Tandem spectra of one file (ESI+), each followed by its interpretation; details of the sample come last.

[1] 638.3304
85.041 18
95.088 17
119.085 15 C9H11+
140.068 14
175.151 17
203.180 16 C15H23+
256.160 14
261.032 13
263.201 14 C17H27O2+
286.991 18
311.129 15 C19H19O4+
361.165 14
361.272 100 C23H37O3+
362.281 26 C19H41NO3P+
ID: Best ion formula, uncertain: C29H53NO12P+. Confidence 0.71. tR 6.3 min.

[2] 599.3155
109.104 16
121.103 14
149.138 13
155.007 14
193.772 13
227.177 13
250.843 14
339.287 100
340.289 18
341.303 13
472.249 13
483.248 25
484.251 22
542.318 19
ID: Best ion formula, uncertain: C27H52O12P+. This scan alone may not settle the call. tR 6.6 min.

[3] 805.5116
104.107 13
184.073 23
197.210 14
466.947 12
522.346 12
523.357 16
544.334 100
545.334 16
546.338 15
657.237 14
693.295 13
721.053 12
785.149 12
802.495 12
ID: Best ion formula, uncertain: C44H79KO8P+. Another ion of the same compound would help confirm this. tR 6.8 min.

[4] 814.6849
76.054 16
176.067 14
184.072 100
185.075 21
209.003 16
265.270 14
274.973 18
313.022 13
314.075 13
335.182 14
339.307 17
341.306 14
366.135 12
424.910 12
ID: Best ion formula, uncertain: C47H94N2O6P+. What was isolated is the M+1 isotope of that ion. tR 7.5 min.

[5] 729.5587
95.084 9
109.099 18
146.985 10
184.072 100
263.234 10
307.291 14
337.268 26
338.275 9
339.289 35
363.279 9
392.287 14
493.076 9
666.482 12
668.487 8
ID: Unknown. tR 7.8 min.

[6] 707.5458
77.035 4
81.084 3
86.095 3
87.101 3
125.001 6 C2H6O4P+
184.074 100
185.076 7
349.212 5
350.203 4
353.267 11
379.279 15
380.281 4
563.541 4
707.538 4
ID: A weak lead: SM 36:4;O2, C41H77N2O6P, [M+H-H2O]+. Confidence 0.57. tR 8.4 min.

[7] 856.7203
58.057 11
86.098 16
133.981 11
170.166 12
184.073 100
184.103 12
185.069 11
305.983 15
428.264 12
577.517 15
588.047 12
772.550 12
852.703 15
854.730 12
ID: Best ion formula, uncertain: C50H99NO7P+. This scan alone may not settle the call. tR 8.7 min.

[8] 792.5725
104.107 8 C5H14NO+
146.983 15
184.074 100
185.072 9
339.285 12
352.283 8 C21H38NO3+
421.264 7
601.508 7
604.537 13
605.547 43 C39H73O4+
606.547 49 C38H72NO4+
725.549 8
733.511 9
792.575 9 C42H83NO10P+ precursor
ID: C42H83NO10P+; most likely C42H82NO10P as [M+H]+. No structure assigned. Likely class: Glycerophospholipids. Confidence 0.81. tR 8.7 min.

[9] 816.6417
99.120 12
111.126 7
127.145 6
133.086 13
146.985 9 C4H4O4P+
177.109 6
184.073 100
184.099 10
207.995 6
349.241 6
756.546 8
757.559 10
800.605 9
816.641 7 C46H91NO8P+ precursor
ID: A weak lead: PC 38:1, C46H90NO8P, [M+H]+. Confidence 0.57. tR 9.8 min.

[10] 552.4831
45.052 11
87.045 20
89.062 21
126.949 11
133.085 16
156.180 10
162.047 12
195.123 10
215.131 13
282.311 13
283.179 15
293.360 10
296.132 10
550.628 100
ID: C30H66NO7+; most likely C30H62O7 as [M+NH4]+. No structure assigned. Some main peaks are unassigned, so the spectrum may be mixed. tR 10.0 min.

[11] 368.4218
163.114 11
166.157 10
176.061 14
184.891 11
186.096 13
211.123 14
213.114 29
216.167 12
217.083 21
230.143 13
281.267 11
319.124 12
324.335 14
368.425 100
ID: Best ion formula, uncertain: C25H54N+. This scan alone may not settle the call. Some main peaks are unassigned, so the spectrum may be mixed. tR 10.6 min.

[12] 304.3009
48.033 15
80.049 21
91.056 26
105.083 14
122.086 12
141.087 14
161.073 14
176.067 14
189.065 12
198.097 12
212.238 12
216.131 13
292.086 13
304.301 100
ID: Best ion formula, uncertain: C21H38N+. This scan alone may not settle the call. Some main peaks are unassigned, so the spectrum may be mixed. tR 13.0 min.

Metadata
Organism: Homo sapiens
Instrument: maXis
Preparation in this study: Sputum thawed, extracted with ethyl acetate/methanol or ethanol, diluted in methanol with ampicillin standard; UPLC Kinetex C18 column, 0.1% formic acid water/acetonitrile gradient, Bruker maXis impact qTOF.
Material: sputum
Method: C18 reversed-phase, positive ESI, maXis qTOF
Study: Cross Sectional CF Sputum Samples
Tags: cystic fibrosis, sputum
